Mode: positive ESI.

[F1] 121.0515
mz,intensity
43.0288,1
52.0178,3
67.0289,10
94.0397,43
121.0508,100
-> Likely Purine, c1ncc2nc[nH]c2n1 (C5H4N4, [M+H]+). RT 1178 s.
Annotated peaks: 121.0508: C5H5N4+ (precursor) | 94.0397: C4H4N3+ (HCN lost) | 67.0289: C3H3N2+ (C2H2N2 lost) | 52.0178: C3H2N+ (C2H3N3 lost)
Structure candidates for C5H4N4 [M+H]+, most likely first: 0.86 Purine, c1ncc2nc[nH]c2n1 | 0.14 not listed

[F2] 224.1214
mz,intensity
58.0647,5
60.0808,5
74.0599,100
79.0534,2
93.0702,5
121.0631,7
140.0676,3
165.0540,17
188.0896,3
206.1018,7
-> Low-mass fragments fit 93.0702 C7H9+. No confident formula. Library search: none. RT 1179 s.

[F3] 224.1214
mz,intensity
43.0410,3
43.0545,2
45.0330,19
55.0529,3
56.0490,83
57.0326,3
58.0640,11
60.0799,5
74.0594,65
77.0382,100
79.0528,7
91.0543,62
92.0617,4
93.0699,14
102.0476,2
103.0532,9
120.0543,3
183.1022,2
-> Low-mass fragments fit 93.0699 C7H9+, 91.0543 C7H7+, 77.0382 C6H5+, 56.0490 C3H6N+. No confident formula. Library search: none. RT 1180 s.

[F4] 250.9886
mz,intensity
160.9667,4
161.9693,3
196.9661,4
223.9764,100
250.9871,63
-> Reads as inorganic or metal-containing ion. RT 1182 s.

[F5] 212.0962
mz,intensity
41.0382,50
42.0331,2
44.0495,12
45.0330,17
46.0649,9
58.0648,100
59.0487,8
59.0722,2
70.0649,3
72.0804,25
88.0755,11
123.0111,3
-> Likely C[N+](C)(CCO)CCCS(=O)(=O)[O-] (C7H18NO4S, [M]+). Likely class: Organic sulfonic acids and derivatives. RT 1185 s.
Annotated peaks: 88.0755: C4H10NO+ | 72.0804: C4H10N+ | 59.0487: C3H7O+ | 58.0648: C3H8N+ dimethyliminium | 46.0649: C2H8N+ | 45.0330: C2H5O+ | 44.0495: C2H6N+ | 41.0382: C3H5+
Structure candidates for C7H17NO4S [M]+, most likely first: 0.81 C[N+](C)(CCO)CCCS(=O)(=O)[O-] | 0.19 not listed

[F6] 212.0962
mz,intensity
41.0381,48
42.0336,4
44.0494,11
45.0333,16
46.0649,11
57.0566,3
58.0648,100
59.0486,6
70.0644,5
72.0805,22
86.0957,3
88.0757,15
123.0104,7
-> Likely C[N+](C)(CCO)CCCS(=O)(=O)[O-] (C7H18NO4S, [M]+). Likely class: Organic sulfonic acids and derivatives. RT 1188 s.
Annotated peaks: 123.0104: C3H7O3S+ (C4H11NO lost) | 88.0757: C4H10NO+ | 72.0805: C4H10N+ | 70.0644: C4H8N+ | 59.0486: C3H7O+ | 58.0648: C3H8N+ dimethyliminium | 46.0649: C2H8N+ | 45.0333: C2H5O+ | 44.0494: C2H6N+ | 41.0381: C3H5+
Structure candidates for C7H17NO4S [M]+, most likely first: 0.81 C[N+](C)(CCO)CCCS(=O)(=O)[O-] | 0.19 not listed

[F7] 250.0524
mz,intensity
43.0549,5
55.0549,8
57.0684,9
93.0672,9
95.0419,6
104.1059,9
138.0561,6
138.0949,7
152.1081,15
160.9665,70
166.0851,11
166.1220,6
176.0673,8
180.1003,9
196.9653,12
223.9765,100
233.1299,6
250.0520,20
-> Reads as inorganic or metal-containing ion. A better scan would help confirm this. RT 1195 s.

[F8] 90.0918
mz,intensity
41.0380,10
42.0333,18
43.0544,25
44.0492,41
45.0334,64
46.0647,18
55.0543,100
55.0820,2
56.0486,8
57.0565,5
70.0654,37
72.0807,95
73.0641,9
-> Tentatively Dimethylethanolamine, CN(C)CCO (C4H11NO, [M+H]+). RT 1196 s.
Annotated peaks: 73.0641: C4H9O+ (NH3 lost) | 72.0807: C4H10N+ (H2O lost) | 56.0486: C3H6N+ (CH6O lost) | 55.0543: C4H7+ (H2O + NH3 lost) | 46.0647: C2H8N+ (C2H4O lost) | 45.0334: C2H5O+ (C2H7N lost) | 44.0492: C2H6N+ (C2H6O lost) | 43.0544: C3H7+ (CH5NO lost) | 42.0333: C2H4N+ (C2H8O lost) | 41.0380: C3H5+ (CH7NO lost)
Structure candidates for C4H11NO [M+H]+, most likely first: 0.57 Dimethylethanolamine, CN(C)CCO | 0.15 3-aminobutan-2-ol, CC(N)C(C)O | 0.28 not listed

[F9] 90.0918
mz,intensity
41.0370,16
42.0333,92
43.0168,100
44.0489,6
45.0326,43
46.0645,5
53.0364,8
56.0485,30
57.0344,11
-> Tentatively Dimethylethanolamine, CN(C)CCO (C4H11NO, [M+H]+). A better scan would help confirm this. RT 1197 s.
Annotated peaks: 56.0485: C3H6N+ (CH6O lost) | 46.0645: C2H8N+ (C2H4O lost) | 45.0326: C2H5O+ (C2H7N lost) | 44.0489: C2H6N+ (C2H6O lost) | 43.0168: C2H3O+ (C2H9N lost) | 42.0333: C2H4N+ (C2H8O lost)
Structure candidates for C4H11NO [M+H]+, most likely first: 0.52 Dimethylethanolamine, CN(C)CCO | 0.13 3-aminobutan-2-ol, CC(N)C(C)O | 0.35 not listed

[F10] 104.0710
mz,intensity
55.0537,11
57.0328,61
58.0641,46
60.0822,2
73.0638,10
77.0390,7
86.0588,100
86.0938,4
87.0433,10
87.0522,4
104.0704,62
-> Ion formula C4H10NO2+; adduct and structure open. A better scan would help confirm this. RT 1209 s.

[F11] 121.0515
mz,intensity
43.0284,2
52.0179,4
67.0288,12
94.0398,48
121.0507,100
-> Likely Purine, c1ncc2nc[nH]c2n1 (C5H4N4, [M+H]+). RT 1211 s.
Annotated peaks: 121.0507: C5H5N4+ (precursor) | 94.0398: C4H4N3+ (HCN lost) | 67.0288: C3H3N2+ (C2H2N2 lost) | 52.0179: C3H2N+ (C2H3N3 lost)
Structure candidates for C5H4N4 [M+H]+, most likely first: 0.86 Purine, c1ncc2nc[nH]c2n1 | 0.14 not listed

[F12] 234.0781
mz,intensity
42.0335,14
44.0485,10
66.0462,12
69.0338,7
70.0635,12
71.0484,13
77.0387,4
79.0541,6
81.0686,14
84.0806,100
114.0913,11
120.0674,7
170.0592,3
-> Tentatively C[N+](C)(CCO)CCCS(=O)(=O)[O-] (C7H17NO4S, [M+Na]+). Likely class: Organic sulfonic acids and derivatives. A better scan would help confirm this. RT 1224 s.
Annotated peaks: 114.0913: C6H12NO+ | 84.0806: C5H10N+ | 79.0541: C6H7+ | 71.0484: C4H7O+ | 69.0338: C4H5O+ | 44.0485: C2H6N+ | 42.0335: C2H4N+
Structure candidates for C7H17NO4S [M+Na]+, most likely first: 0.64 C[N+](C)(CCO)CCCS(=O)(=O)[O-] | 0.36 not listed

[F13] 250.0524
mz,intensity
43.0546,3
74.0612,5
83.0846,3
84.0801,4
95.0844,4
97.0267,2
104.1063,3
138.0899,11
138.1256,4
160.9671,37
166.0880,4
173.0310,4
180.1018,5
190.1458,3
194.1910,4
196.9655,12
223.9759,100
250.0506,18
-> Reads as inorganic or metal-containing ion. RT 1225 s.

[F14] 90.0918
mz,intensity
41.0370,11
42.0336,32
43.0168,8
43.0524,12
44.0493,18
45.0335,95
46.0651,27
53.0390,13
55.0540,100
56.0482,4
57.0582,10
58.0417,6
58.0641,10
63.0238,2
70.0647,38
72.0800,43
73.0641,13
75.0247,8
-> Tentatively Dimethylethanolamine, CN(C)CCO (C4H11NO, [M+H]+). RT 1226 s.
Annotated peaks: 73.0641: C4H9O+ (NH3 lost) | 72.0800: C4H10N+ (H2O lost) | 58.0641: C3H8N+ (CH4O lost) | 55.0540: C4H7+ (H2O + NH3 lost) | 46.0651: C2H8N+ (C2H4O lost) | 45.0335: C2H5O+ (C2H7N lost) | 44.0493: C2H6N+ (C2H6O lost) | 43.0168: C2H3O+ (C2H9N lost) | 42.0336: C2H4N+ (C2H8O lost)
Structure candidates for C4H11NO [M+H]+, most likely first: 0.57 Dimethylethanolamine, CN(C)CCO | 0.15 3-aminobutan-2-ol, CC(N)C(C)O | 0.28 not listed

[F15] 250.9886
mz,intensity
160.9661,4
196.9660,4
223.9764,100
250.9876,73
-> Reads as inorganic or metal-containing ion. RT 1233 s.

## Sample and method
Organism: Mus musculus
Instrument: Agilent 6545 series quadrupole
Material: feces
Strain: C57BL/6
Mouse group: A
Time: day 14
Dataset: Microbe-metabolite associations linked to the rebounding murine gut microbiome post-colonization with vancomycin resistant Enterococcus faecium
MassIVE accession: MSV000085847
